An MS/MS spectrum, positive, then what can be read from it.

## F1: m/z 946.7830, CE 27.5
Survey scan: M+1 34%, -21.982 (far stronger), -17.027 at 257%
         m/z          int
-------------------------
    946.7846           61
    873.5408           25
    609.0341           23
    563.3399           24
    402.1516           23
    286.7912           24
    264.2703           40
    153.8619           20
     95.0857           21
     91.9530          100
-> Tentative composition C59H105NNaO6+. Another ion of the same compound would help confirm this. Some main peaks are unassigned, so the spectrum may be mixed. Observed at 1260 s.

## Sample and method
Source: Mus musculus
Mass spectrometer: Thermo Q Exactive Orbitrap
Medium: high-fat diet
Material: blood plasma
Treatment: vehicle
Run details: diet: HFD; sample source: Plasma; chromatography: Reversed phase; Thermo Acclaim C30 (150 x 2.1mm,3um)
Data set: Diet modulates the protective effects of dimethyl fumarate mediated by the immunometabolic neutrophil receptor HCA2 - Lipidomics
